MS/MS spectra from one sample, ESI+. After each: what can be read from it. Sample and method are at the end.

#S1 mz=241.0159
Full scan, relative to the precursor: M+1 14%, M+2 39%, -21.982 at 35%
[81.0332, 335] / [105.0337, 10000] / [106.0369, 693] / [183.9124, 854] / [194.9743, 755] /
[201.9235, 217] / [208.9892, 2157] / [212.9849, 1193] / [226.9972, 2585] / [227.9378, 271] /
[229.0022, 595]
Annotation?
Neutral losses: C2H4 to 212.9849, CH4O to 208.9892. Formula: undetermined. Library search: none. RT 477 s. Collision energy 32.

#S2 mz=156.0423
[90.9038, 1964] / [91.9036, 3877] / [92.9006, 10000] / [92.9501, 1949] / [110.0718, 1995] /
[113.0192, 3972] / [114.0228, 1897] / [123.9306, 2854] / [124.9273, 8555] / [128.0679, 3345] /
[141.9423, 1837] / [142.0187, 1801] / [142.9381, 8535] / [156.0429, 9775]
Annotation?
Formula: undetermined. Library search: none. The spectrum may be mixed. RT 478 s. Collision energy 32.

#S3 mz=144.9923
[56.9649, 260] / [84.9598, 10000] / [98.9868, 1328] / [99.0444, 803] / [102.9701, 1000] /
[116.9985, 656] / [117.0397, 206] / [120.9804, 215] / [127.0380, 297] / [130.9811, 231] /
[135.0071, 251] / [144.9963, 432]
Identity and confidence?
Likely inorganic or metal-containing ion. (p = 0.80) The spectrum may be mixed. RT 478 s. Collision energy 32.

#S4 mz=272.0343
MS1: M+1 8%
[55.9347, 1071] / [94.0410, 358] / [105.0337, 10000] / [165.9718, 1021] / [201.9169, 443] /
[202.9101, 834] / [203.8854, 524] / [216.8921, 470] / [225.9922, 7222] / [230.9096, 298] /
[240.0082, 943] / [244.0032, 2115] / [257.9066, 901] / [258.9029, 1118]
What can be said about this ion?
Likely inorganic or metal-containing ion. This scan alone may not settle the call. (p = 0.78). RT 479 s. Collision energy 32.

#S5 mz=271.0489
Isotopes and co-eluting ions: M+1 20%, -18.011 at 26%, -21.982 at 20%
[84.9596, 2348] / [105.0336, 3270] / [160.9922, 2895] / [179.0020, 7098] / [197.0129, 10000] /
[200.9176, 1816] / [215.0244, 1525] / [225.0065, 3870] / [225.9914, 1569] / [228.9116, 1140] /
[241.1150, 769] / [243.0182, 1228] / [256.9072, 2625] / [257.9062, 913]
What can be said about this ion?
Neutral losses: C2H4 to 243.0182, C2H7N to 225.9914, C2H6O to 225.0065. Formula: undetermined. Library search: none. RT 479 s. Collision energy 32.

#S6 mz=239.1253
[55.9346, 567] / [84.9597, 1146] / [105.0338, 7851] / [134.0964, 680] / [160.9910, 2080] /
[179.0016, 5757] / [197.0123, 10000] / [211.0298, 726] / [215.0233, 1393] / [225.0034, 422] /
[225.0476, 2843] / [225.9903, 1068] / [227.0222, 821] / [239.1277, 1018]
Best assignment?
Likely siloxane background ion. This scan alone may not settle the call. (p = 0.93) The spectrum may be mixed. RT 479 s. Collision energy 32.

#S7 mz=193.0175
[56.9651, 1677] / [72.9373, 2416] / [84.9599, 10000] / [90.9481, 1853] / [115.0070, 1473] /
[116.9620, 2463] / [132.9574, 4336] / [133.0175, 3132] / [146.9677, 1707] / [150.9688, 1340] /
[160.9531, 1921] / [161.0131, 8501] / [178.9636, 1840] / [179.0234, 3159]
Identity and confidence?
Likely inorganic or metal-containing ion. (p = 0.80) The spectrum may be mixed. RT 479 s. Collision energy 32.

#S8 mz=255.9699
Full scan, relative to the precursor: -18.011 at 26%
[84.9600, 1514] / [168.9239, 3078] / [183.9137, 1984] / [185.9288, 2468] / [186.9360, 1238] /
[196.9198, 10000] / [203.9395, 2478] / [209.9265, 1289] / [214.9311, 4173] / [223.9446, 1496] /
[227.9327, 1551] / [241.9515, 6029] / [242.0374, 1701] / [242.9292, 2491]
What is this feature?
Likely inorganic or metal-containing ion. (p = 0.80). RT 480 s. Collision energy 32.

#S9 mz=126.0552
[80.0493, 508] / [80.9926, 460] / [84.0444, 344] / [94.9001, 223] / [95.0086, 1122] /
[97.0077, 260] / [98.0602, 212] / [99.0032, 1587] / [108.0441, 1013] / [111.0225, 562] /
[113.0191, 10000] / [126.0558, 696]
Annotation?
Tentative composition C6H8NO2+. Much of the strong signal is not assigned to this ion. The spectrum may be mixed. RT 481 s. Collision energy 32.

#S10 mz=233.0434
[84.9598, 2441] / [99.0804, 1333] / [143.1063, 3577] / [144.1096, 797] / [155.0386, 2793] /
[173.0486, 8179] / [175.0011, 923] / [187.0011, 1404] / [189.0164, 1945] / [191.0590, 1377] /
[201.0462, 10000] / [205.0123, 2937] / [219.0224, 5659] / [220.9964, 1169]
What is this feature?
Formula: undetermined. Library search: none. The spectrum may be mixed. RT 482 s. Collision energy 32.

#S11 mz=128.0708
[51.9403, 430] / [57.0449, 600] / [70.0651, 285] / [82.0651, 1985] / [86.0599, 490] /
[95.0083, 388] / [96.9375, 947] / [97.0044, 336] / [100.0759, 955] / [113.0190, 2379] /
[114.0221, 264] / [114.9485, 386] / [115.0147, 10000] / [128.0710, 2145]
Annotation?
Ion formula C6H10NO2+; adduct and structure open. This scan alone may not settle the call. Much of the strong signal is not assigned to this ion. The spectrum may be mixed. RT 482 s. Collision energy 32.

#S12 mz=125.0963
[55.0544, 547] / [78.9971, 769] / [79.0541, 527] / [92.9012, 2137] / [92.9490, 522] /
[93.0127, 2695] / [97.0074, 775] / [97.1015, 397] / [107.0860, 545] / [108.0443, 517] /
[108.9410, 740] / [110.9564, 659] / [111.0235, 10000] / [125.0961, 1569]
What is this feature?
Tentative composition C8H13O+. This ion alone may not settle the call. Much of the strong signal is not assigned to this ion. The spectrum may be mixed. RT 482 s. Collision energy 32.

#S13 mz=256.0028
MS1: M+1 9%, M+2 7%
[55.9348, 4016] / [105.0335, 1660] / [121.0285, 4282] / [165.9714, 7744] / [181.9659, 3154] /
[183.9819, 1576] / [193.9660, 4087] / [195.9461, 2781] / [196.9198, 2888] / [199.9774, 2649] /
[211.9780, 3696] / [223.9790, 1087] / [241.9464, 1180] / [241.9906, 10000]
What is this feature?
Likely inorganic or metal-containing ion. (p = 0.80). RT 483 s. Collision energy 32.

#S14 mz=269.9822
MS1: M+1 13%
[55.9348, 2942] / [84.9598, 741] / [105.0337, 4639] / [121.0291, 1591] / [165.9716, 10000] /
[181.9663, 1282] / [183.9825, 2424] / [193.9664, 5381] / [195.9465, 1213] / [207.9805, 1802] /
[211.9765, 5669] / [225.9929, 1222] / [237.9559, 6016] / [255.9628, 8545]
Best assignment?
Likely inorganic or metal-containing ion. (p = 0.80). RT 483 s. Collision energy 32.

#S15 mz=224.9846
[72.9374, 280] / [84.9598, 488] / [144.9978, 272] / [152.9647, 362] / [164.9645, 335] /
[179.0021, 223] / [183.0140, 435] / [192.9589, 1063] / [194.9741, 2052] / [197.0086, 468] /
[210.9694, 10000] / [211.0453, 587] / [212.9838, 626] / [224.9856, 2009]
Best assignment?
Likely inorganic or metal-containing ion. (p = 0.80) The spectrum may be mixed. RT 484 s. Collision energy 32.

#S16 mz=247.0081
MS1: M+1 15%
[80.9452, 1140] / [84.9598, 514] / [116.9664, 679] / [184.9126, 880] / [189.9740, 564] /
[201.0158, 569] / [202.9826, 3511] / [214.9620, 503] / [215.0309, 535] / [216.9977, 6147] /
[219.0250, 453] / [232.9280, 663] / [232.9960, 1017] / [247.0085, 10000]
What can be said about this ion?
Likely inorganic or metal-containing ion. (p = 0.80). RT 485 s. Collision energy 32.

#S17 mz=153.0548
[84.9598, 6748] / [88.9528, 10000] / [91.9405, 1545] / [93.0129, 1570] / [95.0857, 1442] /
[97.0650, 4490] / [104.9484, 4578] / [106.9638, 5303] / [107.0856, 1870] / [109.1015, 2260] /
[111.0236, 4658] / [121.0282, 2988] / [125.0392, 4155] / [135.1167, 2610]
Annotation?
Tentative composition C8H9O3+. This spectrum alone may not be enough to confirm it. Much of the strong signal is not assigned to this ion. The spectrum may be mixed. RT 485 s. Collision energy 32.

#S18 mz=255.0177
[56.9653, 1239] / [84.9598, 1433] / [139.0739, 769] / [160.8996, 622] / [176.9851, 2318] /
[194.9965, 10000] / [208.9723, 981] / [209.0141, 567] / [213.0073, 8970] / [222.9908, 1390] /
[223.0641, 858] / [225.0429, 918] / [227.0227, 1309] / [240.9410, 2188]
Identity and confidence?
Neutral losses: CO to 227.0227, CH4O to 222.9908, C2H2O to 213.0073, C2H4O2 to 194.9965. Formula: undetermined. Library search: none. RT 485 s. Collision energy 32.

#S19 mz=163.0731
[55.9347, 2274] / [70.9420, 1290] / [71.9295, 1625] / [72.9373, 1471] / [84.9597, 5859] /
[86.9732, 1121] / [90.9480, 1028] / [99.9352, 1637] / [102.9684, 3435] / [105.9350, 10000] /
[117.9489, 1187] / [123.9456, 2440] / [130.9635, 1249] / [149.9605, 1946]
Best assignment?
Likely inorganic or metal-containing ion. (p = 0.80) The spectrum may be mixed. RT 485 s. Collision energy 32.

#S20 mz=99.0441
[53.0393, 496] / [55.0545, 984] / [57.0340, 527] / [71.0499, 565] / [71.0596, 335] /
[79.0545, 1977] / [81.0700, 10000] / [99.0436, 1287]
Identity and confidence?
Tentative composition C5H7O2+. This spectrum alone may not be enough to confirm it. The spectrum may be mixed. RT 486 s. Collision energy 32.

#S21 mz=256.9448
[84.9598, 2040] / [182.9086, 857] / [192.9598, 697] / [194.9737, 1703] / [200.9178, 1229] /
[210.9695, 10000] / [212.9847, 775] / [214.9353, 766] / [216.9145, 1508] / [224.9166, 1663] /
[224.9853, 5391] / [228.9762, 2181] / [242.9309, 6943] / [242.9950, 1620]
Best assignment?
Likely inorganic or metal-containing ion. (p = 0.80) The spectrum may be mixed. RT 486 s. Collision energy 32.

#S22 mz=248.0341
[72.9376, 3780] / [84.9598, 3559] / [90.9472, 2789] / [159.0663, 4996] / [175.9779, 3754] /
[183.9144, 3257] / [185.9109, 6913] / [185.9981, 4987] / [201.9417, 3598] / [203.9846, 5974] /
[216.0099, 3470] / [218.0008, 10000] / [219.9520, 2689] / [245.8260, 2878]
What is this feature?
Likely inorganic or metal-containing ion. (p = 0.80) The spectrum may be mixed. RT 486 s. Collision energy 32.

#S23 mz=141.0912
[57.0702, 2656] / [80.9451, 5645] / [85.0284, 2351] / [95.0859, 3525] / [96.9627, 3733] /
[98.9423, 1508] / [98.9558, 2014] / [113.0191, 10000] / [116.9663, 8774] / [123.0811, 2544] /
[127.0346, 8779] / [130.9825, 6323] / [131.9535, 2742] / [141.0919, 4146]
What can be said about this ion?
Tentative composition C8H13O2+. This spectrum alone may not be enough to confirm it. Much of the strong signal is not assigned to this ion. The spectrum may be mixed. RT 486 s. Collision energy 32.

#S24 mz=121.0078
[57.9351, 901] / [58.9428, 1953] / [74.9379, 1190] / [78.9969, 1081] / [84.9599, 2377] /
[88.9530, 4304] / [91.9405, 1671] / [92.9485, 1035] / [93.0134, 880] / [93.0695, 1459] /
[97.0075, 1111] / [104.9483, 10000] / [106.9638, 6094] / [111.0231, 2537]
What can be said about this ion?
Likely inorganic or metal-containing ion. (p = 0.80) The spectrum may be mixed. RT 487 s. Collision energy 32.

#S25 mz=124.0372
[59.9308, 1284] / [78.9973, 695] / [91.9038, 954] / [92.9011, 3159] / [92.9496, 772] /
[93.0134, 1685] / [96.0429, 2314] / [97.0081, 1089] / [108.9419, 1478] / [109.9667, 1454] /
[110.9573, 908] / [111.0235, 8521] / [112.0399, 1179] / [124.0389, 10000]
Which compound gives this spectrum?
Formula: undetermined. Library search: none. The spectrum may be mixed. RT 487 s. Collision energy 32.

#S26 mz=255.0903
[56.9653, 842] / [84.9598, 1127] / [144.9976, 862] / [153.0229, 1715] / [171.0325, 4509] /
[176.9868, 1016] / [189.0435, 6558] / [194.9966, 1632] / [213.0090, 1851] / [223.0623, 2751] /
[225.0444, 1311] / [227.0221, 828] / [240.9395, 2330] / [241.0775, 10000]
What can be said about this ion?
Likely metal adduct ion. (p = 0.52) The spectrum may be mixed. RT 488 s. Collision energy 32.

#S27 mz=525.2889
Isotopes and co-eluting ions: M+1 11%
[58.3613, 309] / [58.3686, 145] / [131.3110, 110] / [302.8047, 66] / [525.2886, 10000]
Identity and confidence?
Ion formula C22H46NaO12+; adduct and structure open. This ion alone may not settle the call. RT 488 s. Collision energy 32.

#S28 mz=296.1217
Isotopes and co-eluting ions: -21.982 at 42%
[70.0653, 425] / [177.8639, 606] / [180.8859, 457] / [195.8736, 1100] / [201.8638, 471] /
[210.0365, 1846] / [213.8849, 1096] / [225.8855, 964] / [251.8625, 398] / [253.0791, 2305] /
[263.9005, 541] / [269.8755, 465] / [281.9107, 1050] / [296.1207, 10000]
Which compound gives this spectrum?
[M+H]+ of C17H17N3S: c1ccc2c(c1)N=C(N1CCNCC1)c1ccccc1S2, or an isomer much like it. RT 488 s. Collision energy 32.

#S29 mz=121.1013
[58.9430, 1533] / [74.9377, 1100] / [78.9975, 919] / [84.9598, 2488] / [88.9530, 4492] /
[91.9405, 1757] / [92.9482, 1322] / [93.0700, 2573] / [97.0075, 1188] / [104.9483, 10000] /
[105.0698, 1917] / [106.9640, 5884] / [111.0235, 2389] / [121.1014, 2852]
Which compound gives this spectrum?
Ion formula C9H13+; adduct and structure open. May be an in-source fragment. Much of the strong signal is not assigned to this ion. The spectrum may be mixed. RT 488 s. Collision energy 32.

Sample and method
Organism or sample type: Homo sapiens
Instrument: Thermo Q Exactive HF-X Orbitrap
Run type: standard
Material: NIST SRM 1950 blood plasma
Run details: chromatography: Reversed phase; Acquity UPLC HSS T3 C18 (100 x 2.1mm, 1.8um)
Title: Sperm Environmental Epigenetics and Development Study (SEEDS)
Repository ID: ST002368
